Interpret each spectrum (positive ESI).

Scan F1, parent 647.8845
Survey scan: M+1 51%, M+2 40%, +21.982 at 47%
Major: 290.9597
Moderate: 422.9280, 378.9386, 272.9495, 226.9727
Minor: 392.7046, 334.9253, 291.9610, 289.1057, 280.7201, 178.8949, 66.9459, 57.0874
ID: Likely inorganic or metal-containing ion. RT = 20.5 min Energy setting: 35.

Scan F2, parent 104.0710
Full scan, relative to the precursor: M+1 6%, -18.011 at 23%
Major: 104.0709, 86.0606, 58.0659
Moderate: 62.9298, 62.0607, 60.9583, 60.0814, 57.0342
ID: [M+H]+ of C4H9NO2, probably 3-aminoisobutanoic acid, CC(CN)C(=O)O. RT = 20.5 min Energy setting: 35.
Peak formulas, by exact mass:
- 104.0709: precursor
- 86.0606: C4H8NO+ (H2O lost)
- 62.0607: C2H8NO+ (C2H2O lost)
- 60.0814: C3H10N+ (CO2 lost)
- 58.0659: C3H8N+ (CH2O2 lost)
- 57.0342: C3H5O+ (CH5NO lost)
Possible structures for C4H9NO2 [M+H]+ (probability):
- 0.76 3-aminoisobutanoic acid, CC(CN)C(=O)O
- 0.24 other

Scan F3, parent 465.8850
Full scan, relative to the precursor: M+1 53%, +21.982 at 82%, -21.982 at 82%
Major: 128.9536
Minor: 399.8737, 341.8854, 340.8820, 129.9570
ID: Likely inorganic or metal-containing ion. RT = 24.8 min Energy setting: 35.

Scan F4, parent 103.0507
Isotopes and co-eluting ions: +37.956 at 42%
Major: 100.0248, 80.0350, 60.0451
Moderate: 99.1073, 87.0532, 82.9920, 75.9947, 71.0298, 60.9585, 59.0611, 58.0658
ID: Neutral losses: HNCO to 60.0451, CO2 to 59.0611. RT = 23.3 min Energy setting: 35.

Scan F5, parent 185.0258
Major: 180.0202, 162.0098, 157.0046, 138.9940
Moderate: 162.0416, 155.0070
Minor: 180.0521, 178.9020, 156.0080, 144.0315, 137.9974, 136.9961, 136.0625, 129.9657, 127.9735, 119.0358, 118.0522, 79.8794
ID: Not annotated. RT = 22.8 min Energy setting: 35.

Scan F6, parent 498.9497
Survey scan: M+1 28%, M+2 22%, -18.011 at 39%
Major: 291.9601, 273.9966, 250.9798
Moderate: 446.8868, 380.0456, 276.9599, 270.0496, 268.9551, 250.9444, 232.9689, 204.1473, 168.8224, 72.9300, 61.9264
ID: Likely inorganic or metal-containing ion. RT = 21.6 min Energy setting: 35.

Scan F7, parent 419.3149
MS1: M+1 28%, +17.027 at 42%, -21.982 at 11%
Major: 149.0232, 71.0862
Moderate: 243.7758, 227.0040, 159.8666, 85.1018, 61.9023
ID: Likely Diisononyl phthalate, CC(C)CCCCCCOC(=O)c1ccccc1C(=O)OCCCCCCC(C)C or a close isomer (C26H42O4, [M+H]+). Class: Benzene and substituted derivatives. RT = 23.7 min Energy setting: 35.
Peak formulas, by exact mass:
- 149.0232: C8H5O3+
- 85.1018: C6H13+
- 71.0862: C5H11+
Possible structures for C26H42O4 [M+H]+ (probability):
- 0.40 Diisononyl phthalate, CC(C)CCCCCCOC(=O)c1ccccc1C(=O)OCCCCCCC(C)C
- 0.09 Bis(3,5,5-trimethylhexyl) phthalate, CC(CCOC(=O)c1ccccc1C(=O)OCCC(C)CC(C)(C)C)CC(C)(C)C
- 0.05 bis(2,4-dimethylheptyl) benzene-1,2-dicarboxylate, CCCC(C)CC(C)COC(=O)c1ccccc1C(=O)OCC(C)CC(C)CCC
- 0.04 Dinonyl phthalate, CCCCCCCCCOC(=O)c1ccccc1C(=O)OCCCCCCCCC
- 0.42 other

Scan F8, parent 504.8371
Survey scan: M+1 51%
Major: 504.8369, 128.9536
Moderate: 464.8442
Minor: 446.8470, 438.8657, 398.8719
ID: Likely inorganic or metal-containing ion. RT = 24.1 min Energy setting: 35.

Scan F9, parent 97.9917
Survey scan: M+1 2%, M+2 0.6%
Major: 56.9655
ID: Likely inorganic or metal-containing ion. A better scan would help confirm this. RT = 23.8 min Energy setting: 35.

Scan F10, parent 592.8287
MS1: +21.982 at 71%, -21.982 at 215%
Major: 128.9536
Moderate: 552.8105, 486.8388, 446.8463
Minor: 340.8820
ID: Likely inorganic or metal-containing ion. RT = 24.9 min Energy setting: 35.

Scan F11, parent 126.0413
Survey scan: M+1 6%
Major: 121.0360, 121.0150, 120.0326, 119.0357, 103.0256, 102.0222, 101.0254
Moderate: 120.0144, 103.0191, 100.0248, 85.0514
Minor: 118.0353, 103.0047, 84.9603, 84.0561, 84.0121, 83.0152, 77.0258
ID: Unassigned. RT = 23.4 min Energy setting: 35.

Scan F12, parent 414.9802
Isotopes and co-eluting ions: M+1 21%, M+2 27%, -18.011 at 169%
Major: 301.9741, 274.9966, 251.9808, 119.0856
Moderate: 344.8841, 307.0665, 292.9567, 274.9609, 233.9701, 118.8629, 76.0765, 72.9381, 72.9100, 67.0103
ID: Likely inorganic or metal-containing ion. RT = 22.0 min Energy setting: 35.

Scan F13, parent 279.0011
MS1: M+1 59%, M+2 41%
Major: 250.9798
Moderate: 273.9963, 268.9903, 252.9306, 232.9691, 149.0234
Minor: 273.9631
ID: Likely inorganic or metal-containing ion. RT = 21.2 min Energy setting: 35.

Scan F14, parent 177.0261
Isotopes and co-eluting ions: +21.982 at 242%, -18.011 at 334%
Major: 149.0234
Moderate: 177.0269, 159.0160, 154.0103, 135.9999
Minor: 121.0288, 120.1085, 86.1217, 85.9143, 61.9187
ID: Neutral losses: H2O to 159.0160. RT = 23.3 min Energy setting: 35.

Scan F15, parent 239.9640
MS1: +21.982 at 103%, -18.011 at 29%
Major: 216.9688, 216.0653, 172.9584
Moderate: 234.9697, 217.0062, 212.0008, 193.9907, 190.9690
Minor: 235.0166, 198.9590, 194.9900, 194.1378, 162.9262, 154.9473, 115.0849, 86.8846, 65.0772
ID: Likely inorganic or metal-containing ion. RT = 23.9 min Energy setting: 35.

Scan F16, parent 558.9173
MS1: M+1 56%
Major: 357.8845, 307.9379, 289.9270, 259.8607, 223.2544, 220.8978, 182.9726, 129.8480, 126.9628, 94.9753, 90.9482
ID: Likely inorganic or metal-containing ion. RT = 21.8 min Energy setting: 35.

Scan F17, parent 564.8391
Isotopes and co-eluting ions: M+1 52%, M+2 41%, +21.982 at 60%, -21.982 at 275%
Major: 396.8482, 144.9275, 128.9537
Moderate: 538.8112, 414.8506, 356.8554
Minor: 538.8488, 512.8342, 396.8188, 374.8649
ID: Likely inorganic or metal-containing ion. RT = 25.0 min Energy setting: 35.

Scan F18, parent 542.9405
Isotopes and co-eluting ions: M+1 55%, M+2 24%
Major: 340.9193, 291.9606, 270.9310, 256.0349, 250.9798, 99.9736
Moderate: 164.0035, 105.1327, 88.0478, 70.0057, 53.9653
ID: Likely inorganic or metal-containing ion. RT = 21.6 min Energy setting: 35.

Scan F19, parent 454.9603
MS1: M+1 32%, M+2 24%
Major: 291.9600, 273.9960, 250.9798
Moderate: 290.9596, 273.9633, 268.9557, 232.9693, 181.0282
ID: Likely inorganic or metal-containing ion. RT = 22.4 min Energy setting: 35.

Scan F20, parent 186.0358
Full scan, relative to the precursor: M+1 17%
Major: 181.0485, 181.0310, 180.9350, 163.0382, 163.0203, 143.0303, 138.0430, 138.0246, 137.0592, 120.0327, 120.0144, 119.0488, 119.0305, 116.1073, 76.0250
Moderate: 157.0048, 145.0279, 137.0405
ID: Neutral losses: HNCO to 143.0303. RT = 23.4 min Energy setting: 35.

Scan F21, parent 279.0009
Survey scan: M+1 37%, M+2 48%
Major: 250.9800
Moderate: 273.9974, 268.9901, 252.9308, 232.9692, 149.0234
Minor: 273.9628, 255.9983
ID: Likely inorganic or metal-containing ion. RT = 22.2 min Energy setting: 35.

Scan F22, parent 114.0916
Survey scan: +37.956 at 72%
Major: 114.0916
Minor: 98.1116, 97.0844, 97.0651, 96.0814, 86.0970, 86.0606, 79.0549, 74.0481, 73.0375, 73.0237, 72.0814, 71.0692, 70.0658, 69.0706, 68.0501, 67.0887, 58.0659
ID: Tentatively Caprolactam, OC1=NCCCCC1 (C6H11NO, [M+H]+). RT = 24.3 min Energy setting: 35.
Peak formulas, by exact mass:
- 114.0916: precursor
- 97.0651: C6H9O+ (NH3 lost)
- 96.0814: C6H10N+ (H2O lost)
- 86.0970: C5H12N+ (CO lost)
- 86.0606: C4H8NO+ (C2H4 lost)
- 79.0549: C6H7+ (H2O + NH3 lost)
- 72.0814: C4H10N+ (C2H2O lost)
- 70.0658: C4H8N+ (C2H4O lost)
- 69.0706: C5H9+ (CH3NO lost)
- 68.0501: C4H6N+ (C2H6O lost)
- 58.0659: C3H8N+ (C3H4O lost)
Possible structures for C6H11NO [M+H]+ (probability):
- 0.70 Caprolactam, OC1=NCCCCC1
- 0.30 other

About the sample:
Instrument: Q Exactive
Sample: method: HILIC positive mode DDA; run type: pooled QC; material: Marine particulate matter; chromatography: HILIC; SeQuant ZIC- pHILIC (150 x 2.1mm,5um)
Project: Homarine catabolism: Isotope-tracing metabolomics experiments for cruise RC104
